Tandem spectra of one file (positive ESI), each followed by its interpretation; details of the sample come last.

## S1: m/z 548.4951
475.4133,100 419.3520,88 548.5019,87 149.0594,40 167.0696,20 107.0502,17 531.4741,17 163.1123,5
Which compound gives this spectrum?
Low-mass fragments fit 163.1123 C11H15O+, 107.0502 C7H7O+. No formula scored well. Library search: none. Observed at 13.8 min.

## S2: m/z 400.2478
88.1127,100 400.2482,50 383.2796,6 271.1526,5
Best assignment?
Low-mass fragments fit 88.1127 C5H14N+. Formula candidates: C24H34NO4+ (50% of fragment height); C21H38NO4S+ (63% of fragment height). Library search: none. Observed at 13.6 min.

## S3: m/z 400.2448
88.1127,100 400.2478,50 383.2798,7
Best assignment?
Low-mass fragments fit 88.1127 C5H14N+. Formula candidates: C17H39NO7P+ (53% of fragment height). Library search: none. Observed at 14.4 min.

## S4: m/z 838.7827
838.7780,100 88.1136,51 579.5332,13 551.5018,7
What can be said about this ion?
Composition C52H104NO6+; not identified further. A better scan would help confirm this. Observed at 10.0 min.

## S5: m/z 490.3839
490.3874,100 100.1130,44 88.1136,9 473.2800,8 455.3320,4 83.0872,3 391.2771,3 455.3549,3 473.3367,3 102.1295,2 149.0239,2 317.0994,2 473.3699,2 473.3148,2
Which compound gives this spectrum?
Best ion formula, uncertain: C30H52NO4+. A better scan would help confirm this. Estimated probability 0.69. Observed at 12.5 min.

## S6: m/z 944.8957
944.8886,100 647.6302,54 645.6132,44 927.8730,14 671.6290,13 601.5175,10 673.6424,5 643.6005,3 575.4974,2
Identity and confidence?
Neutral losses: NH3 to 927.8730. No formula scored well. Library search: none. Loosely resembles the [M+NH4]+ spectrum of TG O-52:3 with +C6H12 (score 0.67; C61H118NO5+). Observed at 11.5 min.

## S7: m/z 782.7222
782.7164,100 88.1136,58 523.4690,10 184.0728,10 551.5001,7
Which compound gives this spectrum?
Main product ions: 551.5001 C35H67O4+, 523.4690 C33H63O4+. Composition C48H96NO6+; not identified further. Observed at 9.4 min.

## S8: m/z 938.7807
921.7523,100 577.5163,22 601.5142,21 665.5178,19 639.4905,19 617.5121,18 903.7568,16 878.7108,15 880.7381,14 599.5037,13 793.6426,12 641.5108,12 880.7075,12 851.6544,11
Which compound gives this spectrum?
Neutral losses: NH3 to 921.7523. Best ion formula, uncertain: C59H104NO7+. Observed at 9.4 min.

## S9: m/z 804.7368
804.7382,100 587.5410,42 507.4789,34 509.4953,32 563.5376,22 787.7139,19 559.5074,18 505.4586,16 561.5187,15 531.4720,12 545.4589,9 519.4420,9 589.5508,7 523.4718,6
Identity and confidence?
Neutral losses: NH3 to 787.7139. Best ion formula, uncertain: C51H98NO5+. Observed at 10.3 min.

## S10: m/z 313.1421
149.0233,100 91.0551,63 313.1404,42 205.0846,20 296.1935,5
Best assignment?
Peaks explained: 205.0846 C12H13O3+, 149.0233 C8H5O3+, 91.0551 C7H7+. Likely Benzyl butyl phthalate, CCCCOC(=O)c1ccccc1C(=O)OCc1ccccc1 or a close isomer (C19H20O4, [M+H]+). Likely class: Benzene and substituted derivatives. Estimated probability 0.80. Observed at 11.3 min.
Ranked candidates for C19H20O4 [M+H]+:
Benzyl butyl phthalate, CCCCOC(=O)c1ccccc1C(=O)OCc1ccccc1 0.45
not listed 0.55

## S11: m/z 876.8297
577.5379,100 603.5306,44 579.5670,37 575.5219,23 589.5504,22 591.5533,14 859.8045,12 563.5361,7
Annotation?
Neutral losses: NH3 to 859.8045. Best ion formula, uncertain: C56H110NO5+. A better scan would help confirm this. Estimated probability 0.85. Observed at 11.1 min.

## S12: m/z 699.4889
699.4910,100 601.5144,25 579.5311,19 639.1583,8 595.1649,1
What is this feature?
Neutral losses: H3PO4 to 601.5144. Peaks explained: 601.5144 C37H70NaO4+, 579.5311 C35H72NaO4+. Likely formula C37H73O8P ([M+Na]+, ion C37H73NaO8P+). Likely class: Glycerophospholipids. Estimated probability 0.81. Observed at 11.5 min.

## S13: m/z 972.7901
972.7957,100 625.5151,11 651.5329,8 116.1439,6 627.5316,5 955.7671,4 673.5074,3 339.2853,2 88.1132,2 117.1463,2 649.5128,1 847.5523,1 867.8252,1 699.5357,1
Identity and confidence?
Neutral losses: NH3 to 955.7671. Fragment formulas: 955.7671 C63H103O6+, 651.5329 C43H71O4+, 627.5316 C41H71O4+, 625.5151 C41H69O4+. Best ion formula, uncertain: C63H106NO6+. Estimated probability 0.89. Observed at 10.2 min.

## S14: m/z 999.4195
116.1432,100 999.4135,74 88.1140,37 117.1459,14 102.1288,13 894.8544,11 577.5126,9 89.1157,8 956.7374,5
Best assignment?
Low-mass fragments fit 116.1432 C7H18N+, 102.1288 C6H16N+. No formula scored well. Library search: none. Observed at 10.5 min.

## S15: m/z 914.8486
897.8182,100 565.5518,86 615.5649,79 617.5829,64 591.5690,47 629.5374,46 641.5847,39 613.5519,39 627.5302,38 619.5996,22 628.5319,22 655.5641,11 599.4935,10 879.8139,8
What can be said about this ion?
Assigned ions: 617.5829 C41H77O3+, 565.5518 C37H73O3+. Composition C59H112NO5+; not identified further. Likely class: Glycerolipids. Estimated probability 0.93. Observed at 11.0 min.

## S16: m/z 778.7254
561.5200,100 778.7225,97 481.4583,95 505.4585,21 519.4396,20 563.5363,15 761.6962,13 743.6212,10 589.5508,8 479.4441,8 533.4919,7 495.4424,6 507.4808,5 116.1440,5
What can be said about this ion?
Main product ions: 563.5363 C37H71O3+, 561.5200 C37H69O3+, 505.4585 C33H61O3+, 481.4583 C31H61O3+. Best ion formula, uncertain: C49H96NO5+. Observed at 10.3 min.

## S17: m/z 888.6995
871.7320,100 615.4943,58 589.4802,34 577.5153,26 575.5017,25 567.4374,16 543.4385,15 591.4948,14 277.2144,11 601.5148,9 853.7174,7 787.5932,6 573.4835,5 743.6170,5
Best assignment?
Peaks explained: 615.4943 C39H67O5+, 589.4802 C37H65O5+, 577.5153 C37H69O4+, 575.5017 C37H67O4+, 567.4374 C37H59O4+, 543.4385 C35H59O4+. Composition C57H94NO6+; not identified further. Likely class: Glycerolipids. Estimated probability 0.98. Observed at 9.4 min.

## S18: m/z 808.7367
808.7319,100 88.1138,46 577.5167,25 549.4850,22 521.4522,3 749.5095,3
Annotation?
Fragment formulas: 577.5167 C37H69O4+, 549.4850 C35H65O4+. Composition C50H98NO6+; not identified further. Likely class: Glycerolipids. Estimated probability 0.96. Observed at 9.5 min.

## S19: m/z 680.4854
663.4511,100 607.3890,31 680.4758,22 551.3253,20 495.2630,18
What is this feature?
Formula candidates: C42H66NO6+ (100% of fragment height). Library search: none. Observed at 13.6 min.

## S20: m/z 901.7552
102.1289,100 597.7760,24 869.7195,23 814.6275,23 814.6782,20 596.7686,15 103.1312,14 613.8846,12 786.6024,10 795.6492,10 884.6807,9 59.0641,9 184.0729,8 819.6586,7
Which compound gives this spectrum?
Best ion formula, uncertain: C55H101N2O7+. This ion alone may not settle the call. Observed at 9.6 min.

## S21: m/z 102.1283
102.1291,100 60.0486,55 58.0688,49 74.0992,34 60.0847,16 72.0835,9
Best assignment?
Best ion formula, uncertain: C6H16N+. Much of the strong signal is not assigned to this ion. Observed at 11.1 min.

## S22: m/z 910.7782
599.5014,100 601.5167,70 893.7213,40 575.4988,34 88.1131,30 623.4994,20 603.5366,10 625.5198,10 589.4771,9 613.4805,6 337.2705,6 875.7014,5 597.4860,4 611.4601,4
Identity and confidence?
Fragments: 625.5198 C41H69O4+, 623.4994 C41H67O4+, 603.5366 C39H71O4+, 601.5167 C39H69O4+, 599.5014 C39H67O4+, 575.4988 C37H67O4+. Best ion formula, uncertain: C58H104NO6+. Likely class: Glycerolipids. Estimated probability 0.78. Observed at 9.6 min.

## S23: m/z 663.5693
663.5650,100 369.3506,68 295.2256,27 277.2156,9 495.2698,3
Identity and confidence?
Main product ions: 369.3506 C27H45+, 295.2256 C18H31O3+, 277.2156 C18H29O2+. Likely formula C45H74O3 ([M+H]+, ion C45H75O3+). Likely class: Steroids and steroid derivatives. Estimated probability 0.98. Observed at 9.3 min.
Ranked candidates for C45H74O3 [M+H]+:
CCCCCc1oc(CCCCCCC(=O)OC2CCC3(C)C(=CCC4C3CCC3(C)C(C(C)CCCC(C)C)CCC43)C2)c(C)c1C 0.14
not listed 0.86

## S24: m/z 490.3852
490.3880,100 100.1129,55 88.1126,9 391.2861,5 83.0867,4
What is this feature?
Fragment formulas: 100.1129 C6H14N+, 88.1126 C5H14N+. Likely formula C30H51NO4 ([M+H]+, ion C30H52NO4+). Estimated probability 0.86. Observed at 14.3 min.

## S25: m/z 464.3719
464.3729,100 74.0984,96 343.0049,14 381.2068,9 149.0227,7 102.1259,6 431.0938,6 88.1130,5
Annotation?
Best ion formula, uncertain: C28H50NO4+. A better scan would help confirm this. Much of the strong signal is not assigned to this ion. Observed at 11.1 min.

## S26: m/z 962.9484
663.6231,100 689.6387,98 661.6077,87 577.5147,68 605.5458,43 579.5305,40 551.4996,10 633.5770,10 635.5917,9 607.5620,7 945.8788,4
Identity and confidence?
Fragment formulas: 663.6231 C43H83O4+, 607.5620 C39H75O4+, 579.5305 C37H71O4+, 551.4996 C35H67O4+. Best ion formula, uncertain: C62H124NO5+. Observed at 11.4 min.

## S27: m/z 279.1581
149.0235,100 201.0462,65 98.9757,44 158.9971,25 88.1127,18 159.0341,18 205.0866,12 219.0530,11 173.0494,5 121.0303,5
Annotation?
Probably not a sample metabolite as such: calcium adduct ion, CaC10H27N2O4+. Estimated probability 0.73. Observed at 11.2 min.

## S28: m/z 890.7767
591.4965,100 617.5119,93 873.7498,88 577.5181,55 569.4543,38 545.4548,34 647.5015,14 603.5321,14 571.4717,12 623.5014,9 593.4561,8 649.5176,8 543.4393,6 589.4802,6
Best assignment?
Neutral losses: NH3 to 873.7498. Fragments: 873.7498 C55H101O7+, 617.5119 C39H69O5+, 591.4965 C37H67O5+, 577.5181 C37H69O4+. Best ion formula, uncertain: C55H104NO7+. Observed at 9.6 min.

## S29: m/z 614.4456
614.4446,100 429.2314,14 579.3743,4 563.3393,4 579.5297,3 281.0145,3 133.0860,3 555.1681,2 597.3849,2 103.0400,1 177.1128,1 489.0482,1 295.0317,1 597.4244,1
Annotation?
Assigned ions: 429.2314 C18H37O11+, 133.0860 C6H13O3+. [M+NH4]+ of C30H60O11; a weak lead is CCCCCCCCCCCCOCCOCCOCCOCCOCCOCCOCCOCCOCC(=O)O or something close to it. Observed at 13.0 min.

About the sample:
Source: Homo sapiens
This injection: material: postmortem serum; clinical group: Sudden Infant Death Syndrome; method: positive mode
Study: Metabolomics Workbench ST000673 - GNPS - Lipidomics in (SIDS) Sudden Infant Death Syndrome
Tags: Metabolomics Workbench, ST000673, MS analysis
